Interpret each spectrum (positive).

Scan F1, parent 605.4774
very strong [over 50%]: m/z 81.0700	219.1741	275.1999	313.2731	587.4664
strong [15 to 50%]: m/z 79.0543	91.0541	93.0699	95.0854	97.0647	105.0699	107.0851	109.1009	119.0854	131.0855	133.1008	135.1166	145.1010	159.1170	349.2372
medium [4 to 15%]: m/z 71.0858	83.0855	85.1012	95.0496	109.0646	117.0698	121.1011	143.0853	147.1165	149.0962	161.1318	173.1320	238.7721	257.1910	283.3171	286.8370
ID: Mass differences fit H2O to 587.4664. Best ion formula, uncertain: C37H65O6+. RT 628 s.

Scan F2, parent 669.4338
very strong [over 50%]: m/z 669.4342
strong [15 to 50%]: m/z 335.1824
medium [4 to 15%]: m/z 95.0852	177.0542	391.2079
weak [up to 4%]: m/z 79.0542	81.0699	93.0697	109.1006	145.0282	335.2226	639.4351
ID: C38H62NaO8+; most likely C38H62O8 as [M+Na]+. No structure assigned. Another ion of the same compound would help confirm this. RT 628 s.

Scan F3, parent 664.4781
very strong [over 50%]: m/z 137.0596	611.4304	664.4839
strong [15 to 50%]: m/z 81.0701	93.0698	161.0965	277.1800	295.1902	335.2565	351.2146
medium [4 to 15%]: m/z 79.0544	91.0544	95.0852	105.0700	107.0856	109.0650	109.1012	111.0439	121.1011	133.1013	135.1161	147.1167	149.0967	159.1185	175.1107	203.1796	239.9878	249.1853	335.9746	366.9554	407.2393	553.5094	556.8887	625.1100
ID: Low-mass fragments fit 137.0596 C8H9O2+, 111.0439 C6H7O2+, 93.0698 C7H9+, 81.0701 C6H9+, 79.0544 C6H7+. RT 631 s.

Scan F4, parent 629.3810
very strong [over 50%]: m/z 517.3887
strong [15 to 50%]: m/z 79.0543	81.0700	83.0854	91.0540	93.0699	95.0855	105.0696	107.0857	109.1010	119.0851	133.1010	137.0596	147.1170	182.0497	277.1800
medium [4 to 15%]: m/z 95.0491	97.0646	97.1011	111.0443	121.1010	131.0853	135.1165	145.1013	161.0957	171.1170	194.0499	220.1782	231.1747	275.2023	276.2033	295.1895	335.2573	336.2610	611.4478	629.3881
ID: Low-mass fragments fit 137.0596 C8H9O2+, 95.0855 C7H11+, 93.0699 C7H9+, 81.0700 C6H9+, 79.0543 C6H7+. RT 630 s.

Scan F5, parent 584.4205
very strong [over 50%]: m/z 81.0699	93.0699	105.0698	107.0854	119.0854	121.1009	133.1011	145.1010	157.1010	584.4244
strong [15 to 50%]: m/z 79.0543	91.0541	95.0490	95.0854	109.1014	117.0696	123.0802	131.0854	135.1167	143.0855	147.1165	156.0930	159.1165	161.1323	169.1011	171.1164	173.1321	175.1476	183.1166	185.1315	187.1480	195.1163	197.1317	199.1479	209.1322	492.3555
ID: Low-mass fragments fit 145.1010 C11H13+, 119.0854 C9H11+, 105.0698 C8H9+, 93.0699 C7H9+, 81.0699 C6H9+. Candidate ion formulas, none certain: C38H54N3O2+, score 0.40. RT 599 s.

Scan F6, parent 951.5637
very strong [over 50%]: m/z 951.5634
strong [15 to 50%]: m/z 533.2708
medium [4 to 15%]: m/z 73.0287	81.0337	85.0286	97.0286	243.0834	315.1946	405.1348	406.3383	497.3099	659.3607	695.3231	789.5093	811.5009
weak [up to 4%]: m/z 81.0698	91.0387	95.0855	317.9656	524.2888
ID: Mass differences fit C6H10O5 to 789.5093. Low-mass fragments fit 97.0286 C5H5O2+, 91.0387 C3H7O3+, 85.0286 C4H5O2+, 81.0337 C5H5O+, 73.0287 C3H5O2+. RT 630 s.

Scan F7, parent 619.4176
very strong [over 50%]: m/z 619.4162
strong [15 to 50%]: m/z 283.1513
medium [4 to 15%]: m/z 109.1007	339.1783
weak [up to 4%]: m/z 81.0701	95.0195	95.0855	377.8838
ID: Best ion formula, uncertain: C34H60NaO8+. RT 604 s.

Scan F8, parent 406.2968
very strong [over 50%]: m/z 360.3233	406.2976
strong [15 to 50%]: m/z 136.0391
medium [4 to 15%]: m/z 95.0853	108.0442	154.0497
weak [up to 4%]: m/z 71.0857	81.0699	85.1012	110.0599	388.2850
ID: Low-mass fragments fit 154.0497 C7H8NO3+, 108.0442 C6H6NO+, 95.0853 C7H11+, 85.1012 C6H13+, 71.0857 C5H11+. RT 600 s.

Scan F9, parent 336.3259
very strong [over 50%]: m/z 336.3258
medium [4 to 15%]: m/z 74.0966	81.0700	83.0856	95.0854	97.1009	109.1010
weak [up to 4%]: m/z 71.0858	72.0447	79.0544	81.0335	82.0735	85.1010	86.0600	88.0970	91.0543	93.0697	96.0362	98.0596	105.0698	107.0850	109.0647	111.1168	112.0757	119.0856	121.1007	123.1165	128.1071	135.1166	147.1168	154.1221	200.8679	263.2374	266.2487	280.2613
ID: A weak lead: FA 18:2 amide of isobutylamine, C22H41NO, [M+H]+. RT 630 s.

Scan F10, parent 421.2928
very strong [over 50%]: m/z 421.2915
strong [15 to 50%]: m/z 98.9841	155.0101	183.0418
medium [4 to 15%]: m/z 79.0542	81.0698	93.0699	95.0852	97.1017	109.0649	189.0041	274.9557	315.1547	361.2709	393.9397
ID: Mass differences fit C2H4O2 to 361.2709. Low-mass fragments fit 109.0649 C7H9O+, 95.0852 C7H11+, 93.0699 C7H9+, 81.0698 C6H9+, 79.0542 C6H7+. RT 605 s.

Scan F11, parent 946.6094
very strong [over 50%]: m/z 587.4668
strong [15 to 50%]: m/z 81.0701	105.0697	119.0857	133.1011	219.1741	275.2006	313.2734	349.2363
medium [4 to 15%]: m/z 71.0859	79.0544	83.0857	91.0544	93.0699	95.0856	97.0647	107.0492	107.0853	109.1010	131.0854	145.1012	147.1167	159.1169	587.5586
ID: Low-mass fragments fit 119.0857 C9H11+, 105.0697 C8H9+, 95.0856 C7H11+, 91.0544 C7H7+, 81.0701 C6H9+. RT 629 s.

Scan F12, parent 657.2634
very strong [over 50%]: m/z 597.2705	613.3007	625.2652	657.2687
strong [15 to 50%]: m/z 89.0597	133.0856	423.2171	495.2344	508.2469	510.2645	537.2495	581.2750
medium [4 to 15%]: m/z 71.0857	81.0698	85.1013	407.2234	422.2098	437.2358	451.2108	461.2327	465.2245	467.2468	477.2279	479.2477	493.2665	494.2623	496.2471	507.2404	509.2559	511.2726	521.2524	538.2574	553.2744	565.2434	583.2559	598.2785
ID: Low-mass fragments fit 89.0597 C4H9O2+, 81.0698 C6H9+, 71.0857 C5H11+. Commonly read as 89.0597 (polyethylene glycol unit), though other structures fit. RT 619 s.

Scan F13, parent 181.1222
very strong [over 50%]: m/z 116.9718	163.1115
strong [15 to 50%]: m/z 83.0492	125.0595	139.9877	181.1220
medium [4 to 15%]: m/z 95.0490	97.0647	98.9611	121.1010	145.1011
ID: Mass differences fit H2O to 163.1115, C4H8 to 125.0595. Assigned ions: 163.1115 C11H15O+, 125.0595 C7H9O2+. C11H17O2+; most likely C11H16O2 as [M+H]+. No structure assigned. Some main peaks are unassigned, so the spectrum may be mixed. RT 603 s.

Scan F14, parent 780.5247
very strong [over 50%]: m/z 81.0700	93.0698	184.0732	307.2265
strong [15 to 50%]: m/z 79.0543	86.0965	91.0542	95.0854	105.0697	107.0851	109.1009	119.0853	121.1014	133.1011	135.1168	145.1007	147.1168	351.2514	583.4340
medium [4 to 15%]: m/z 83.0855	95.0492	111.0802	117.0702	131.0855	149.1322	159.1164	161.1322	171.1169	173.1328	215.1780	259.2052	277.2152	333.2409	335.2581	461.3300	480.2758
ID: Low-mass fragments fit 107.0851 C8H11+, 95.0854 C7H11+, 93.0698 C7H9+, 81.0700 C6H9+, 79.0543 C6H7+. RT 606 s.

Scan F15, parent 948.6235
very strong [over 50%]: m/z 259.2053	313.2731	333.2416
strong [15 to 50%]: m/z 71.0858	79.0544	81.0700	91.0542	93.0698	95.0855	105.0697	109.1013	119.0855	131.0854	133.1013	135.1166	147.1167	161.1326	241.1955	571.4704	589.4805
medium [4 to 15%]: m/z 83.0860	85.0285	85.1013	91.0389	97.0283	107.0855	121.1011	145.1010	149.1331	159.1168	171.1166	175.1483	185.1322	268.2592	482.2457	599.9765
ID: Low-mass fragments fit 161.1326 C12H17+, 119.0855 C9H11+, 105.0697 C8H9+, 95.0855 C7H11+, 81.0700 C6H9+. RT 617 s.

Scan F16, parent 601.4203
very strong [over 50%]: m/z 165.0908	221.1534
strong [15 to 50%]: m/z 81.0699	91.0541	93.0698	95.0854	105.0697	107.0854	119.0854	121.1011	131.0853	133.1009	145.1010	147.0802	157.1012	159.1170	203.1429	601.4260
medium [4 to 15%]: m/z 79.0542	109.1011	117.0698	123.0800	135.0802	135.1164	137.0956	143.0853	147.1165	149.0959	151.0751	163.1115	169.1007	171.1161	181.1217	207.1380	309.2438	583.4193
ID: Candidate ion formulas, none certain: C35H57N2O6+, score 0.61. Under C35H57N2O6+: fragments: 221.1534 C14H21O2+, 165.0908 C10H13O2+, 145.1010 C11H13+, 119.0854 C9H11+, 105.0697 C8H9+, 93.0698 C7H9+. RT 610 s.

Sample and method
Listed for the study as a whole: Homo sapiens, Solanum lycopersicum
MS platform: Q Exactive
Extract: 70/30 methanol/water, SPE
Method: C18-RTshift chromatography, positive mode, Q Exactive
Material: mixture of extracts
Group: mixture percent fecal 1_fecal 2_tomato_serum: 25_0_75_0
Data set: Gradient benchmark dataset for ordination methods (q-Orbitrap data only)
